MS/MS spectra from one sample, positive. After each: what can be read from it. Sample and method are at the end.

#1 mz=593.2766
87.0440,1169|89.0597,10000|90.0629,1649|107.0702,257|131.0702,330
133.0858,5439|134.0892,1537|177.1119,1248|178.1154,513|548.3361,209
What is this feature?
By mass alone: 133.0858 C6H13O3+, 89.0597 C4H9O2+, 87.0440 C4H7O2+. Often a marker: 133.0858 (polyethylene glycol unit), 89.0597 (polyethylene glycol unit); isomers are possible. Eluted at 2.9 min.

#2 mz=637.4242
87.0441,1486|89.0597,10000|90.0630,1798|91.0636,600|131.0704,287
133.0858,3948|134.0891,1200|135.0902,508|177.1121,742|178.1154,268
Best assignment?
By mass alone: 133.0858 C6H13O3+, 89.0597 C4H9O2+, 87.0441 C4H7O2+. Often a marker: 133.0858 (polyethylene glycol unit), 89.0597 (polyethylene glycol unit); isomers are possible. Eluted at 3.1 min.

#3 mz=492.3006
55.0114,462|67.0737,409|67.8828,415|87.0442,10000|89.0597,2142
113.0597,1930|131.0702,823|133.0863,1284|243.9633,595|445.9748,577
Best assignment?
Tentatively OCCOCCOCCOCCOCCOOCCOCCOCCOCCOCCO or a related isomer (C20H42O12, [M+NH4]+). Class: Organooxygen compounds. Eluted at 2.7 min.
Candidates for C20H42O12 [M+NH4]+, with the chance of each: OCCOCCOCCOCCOCCOOCCOCCOCCOCCOCCO, p=0.19; other, p=0.81
Assigned peaks: 87.0442 C4H7O2+; 89.0597 C4H9O2+; 113.0597 C6H9O2+; 131.0702 C6H11O3+; 133.0863 C6H13O3+

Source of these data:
Source given for the study: environmental samples
Instrument: Q Exactive
Study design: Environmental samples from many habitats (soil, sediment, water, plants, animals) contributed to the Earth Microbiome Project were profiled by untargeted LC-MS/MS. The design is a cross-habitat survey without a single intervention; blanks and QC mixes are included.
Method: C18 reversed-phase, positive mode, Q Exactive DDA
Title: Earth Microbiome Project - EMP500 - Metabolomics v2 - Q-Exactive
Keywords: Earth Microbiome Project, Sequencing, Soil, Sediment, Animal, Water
